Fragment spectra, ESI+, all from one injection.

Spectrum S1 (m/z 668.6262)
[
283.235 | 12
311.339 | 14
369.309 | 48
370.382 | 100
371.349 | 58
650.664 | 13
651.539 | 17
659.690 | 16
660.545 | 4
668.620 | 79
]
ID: Tentative composition C45H80NO2+. What was isolated is the M+2 isotope of that ion. Eluted at 28.3 min.

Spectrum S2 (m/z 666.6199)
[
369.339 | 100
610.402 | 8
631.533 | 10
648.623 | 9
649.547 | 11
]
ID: Tentative composition C45H80NO2+. A better scan would help confirm this. Eluted at 28.5 min.

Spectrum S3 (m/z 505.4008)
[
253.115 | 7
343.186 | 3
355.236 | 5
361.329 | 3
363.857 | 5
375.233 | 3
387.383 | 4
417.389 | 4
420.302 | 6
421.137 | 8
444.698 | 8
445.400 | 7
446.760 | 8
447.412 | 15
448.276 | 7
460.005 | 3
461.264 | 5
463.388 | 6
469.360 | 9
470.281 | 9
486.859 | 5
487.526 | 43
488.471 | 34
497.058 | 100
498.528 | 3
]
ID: Tentative composition C30H53N2O4+. A better scan would help confirm this. Eluted at 28.2 min.

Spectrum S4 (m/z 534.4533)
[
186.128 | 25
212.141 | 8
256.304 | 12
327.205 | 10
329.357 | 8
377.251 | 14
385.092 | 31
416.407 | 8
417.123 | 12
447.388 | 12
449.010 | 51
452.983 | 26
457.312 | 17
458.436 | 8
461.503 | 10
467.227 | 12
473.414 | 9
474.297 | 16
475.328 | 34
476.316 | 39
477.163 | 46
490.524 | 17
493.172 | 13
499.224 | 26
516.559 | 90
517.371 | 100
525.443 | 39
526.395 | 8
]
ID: Tentative composition C33H60NO4+. A better scan would help confirm this. Eluted at 28.9 min.

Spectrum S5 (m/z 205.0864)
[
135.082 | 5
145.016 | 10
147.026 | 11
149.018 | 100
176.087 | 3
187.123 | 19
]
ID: The ion is C12H13O3+. A better scan would help confirm this. Much of the strong signal is not assigned to this ion. Eluted at 28.8 min.

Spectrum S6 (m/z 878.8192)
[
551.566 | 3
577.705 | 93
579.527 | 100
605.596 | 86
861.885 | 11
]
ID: The ion is C55H108NO6+. Eluted at 28.5 min.

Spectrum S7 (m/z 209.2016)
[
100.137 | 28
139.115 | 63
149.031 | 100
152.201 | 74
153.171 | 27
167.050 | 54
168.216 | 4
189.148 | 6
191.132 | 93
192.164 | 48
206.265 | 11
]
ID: The ion is C13H25N2+. A better scan would help confirm this. Eluted at 28.6 min.

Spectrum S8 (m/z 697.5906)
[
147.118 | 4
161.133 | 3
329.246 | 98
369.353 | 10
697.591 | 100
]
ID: C47H78NaO2+; most likely C47H78O2 as [M+Na]+. No structure assigned. Likely class: Steroids and steroid derivatives. Eluted at 28.5 min.
Peaks:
329.246: C20H34NaO2+
369.353: C27H45+
697.591: precursor

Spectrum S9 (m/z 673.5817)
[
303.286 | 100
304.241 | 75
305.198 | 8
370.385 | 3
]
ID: The ion is C45H76NaO2+. What was isolated is the M+2 isotope of that ion. Eluted at 28.4 min.

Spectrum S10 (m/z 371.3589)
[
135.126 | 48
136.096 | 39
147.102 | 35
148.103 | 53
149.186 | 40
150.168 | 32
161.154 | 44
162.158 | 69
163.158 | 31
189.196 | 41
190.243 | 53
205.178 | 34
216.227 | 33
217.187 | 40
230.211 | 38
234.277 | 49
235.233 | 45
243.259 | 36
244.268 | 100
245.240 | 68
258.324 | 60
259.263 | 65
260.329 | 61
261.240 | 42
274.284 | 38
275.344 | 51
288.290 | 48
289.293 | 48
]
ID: Low-mass fragments fit 161.154 C9H21O2+, 147.102 C7H15O3+. No confident formula. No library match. Eluted at 28.5 min.

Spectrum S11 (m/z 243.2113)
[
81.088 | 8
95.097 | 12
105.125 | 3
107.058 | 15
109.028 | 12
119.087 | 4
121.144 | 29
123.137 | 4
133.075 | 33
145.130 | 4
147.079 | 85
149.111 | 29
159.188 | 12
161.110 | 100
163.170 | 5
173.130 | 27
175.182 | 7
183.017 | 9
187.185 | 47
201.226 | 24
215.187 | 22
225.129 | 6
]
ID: The ion is C18H27+. A better scan would help confirm this. Much of the strong signal is not assigned to this ion. Eluted at 28.4 min.

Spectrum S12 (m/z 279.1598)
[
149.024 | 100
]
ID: C16H23O4+; most likely C16H22O4 as [M+H]+. No structure assigned. Likely class: Benzene and substituted derivatives. A better scan would help confirm this. Eluted at 28.8 min.
Peaks:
149.024: C8H5O3+ (loss of C8H18O)
Possible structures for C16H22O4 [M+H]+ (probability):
Dibutyl phthalate, CCCCOC(=O)c1ccccc1C(=O)OCCCC 0.27
Diisobutyl phthalate, CC(C)COC(=O)c1ccccc1C(=O)OCC(C)C 0.05
Octyl hydrogen phthalate, CCCCCCCCOC(=O)c1ccccc1C(=O)O 0.05
not listed 0.63

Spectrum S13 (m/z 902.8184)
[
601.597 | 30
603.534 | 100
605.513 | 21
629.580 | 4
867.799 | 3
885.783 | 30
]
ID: The ion is C57H108NO6+. Eluted at 28.1 min.

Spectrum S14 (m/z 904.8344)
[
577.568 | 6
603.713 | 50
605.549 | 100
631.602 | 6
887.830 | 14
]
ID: Tentative composition C57H110NO6+. Eluted at 28.5 min.

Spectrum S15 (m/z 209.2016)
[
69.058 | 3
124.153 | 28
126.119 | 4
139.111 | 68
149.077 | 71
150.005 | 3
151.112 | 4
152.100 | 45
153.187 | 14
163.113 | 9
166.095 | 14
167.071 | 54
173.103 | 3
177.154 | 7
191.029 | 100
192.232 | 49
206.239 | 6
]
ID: The ion is C13H25N2+. A better scan would help confirm this. Eluted at 28.1 min.

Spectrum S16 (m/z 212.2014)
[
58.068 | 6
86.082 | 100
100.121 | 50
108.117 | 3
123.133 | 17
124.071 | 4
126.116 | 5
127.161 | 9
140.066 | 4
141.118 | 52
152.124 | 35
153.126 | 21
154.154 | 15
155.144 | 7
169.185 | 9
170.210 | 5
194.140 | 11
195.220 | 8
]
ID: Tentative composition C13H26NO+. A better scan would help confirm this. Much of the strong signal is not assigned to this ion. Eluted at 28.7 min.

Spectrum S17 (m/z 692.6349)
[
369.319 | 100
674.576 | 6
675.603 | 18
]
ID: Tentative composition C47H82NO2+. Much of the strong signal is not assigned to this ion. Eluted at 28.4 min.

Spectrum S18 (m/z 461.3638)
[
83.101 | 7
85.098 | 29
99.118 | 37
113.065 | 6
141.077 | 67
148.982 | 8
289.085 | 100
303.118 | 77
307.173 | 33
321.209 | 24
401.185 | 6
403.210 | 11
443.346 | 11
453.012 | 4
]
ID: Tentative composition C29H49O4+. A better scan would help confirm this. Much of the strong signal is not assigned to this ion. Eluted at 28.7 min.

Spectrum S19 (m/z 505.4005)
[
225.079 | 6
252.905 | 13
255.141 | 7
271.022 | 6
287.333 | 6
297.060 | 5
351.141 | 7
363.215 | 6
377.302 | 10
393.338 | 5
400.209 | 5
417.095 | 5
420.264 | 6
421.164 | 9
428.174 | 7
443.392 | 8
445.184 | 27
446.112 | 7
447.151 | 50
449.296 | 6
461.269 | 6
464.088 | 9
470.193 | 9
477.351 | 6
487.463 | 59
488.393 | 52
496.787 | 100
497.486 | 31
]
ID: Tentative composition C30H53N2O4+. A better scan would help confirm this. Eluted at 28.6 min.

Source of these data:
Instrument: LTQ Velos ETD
This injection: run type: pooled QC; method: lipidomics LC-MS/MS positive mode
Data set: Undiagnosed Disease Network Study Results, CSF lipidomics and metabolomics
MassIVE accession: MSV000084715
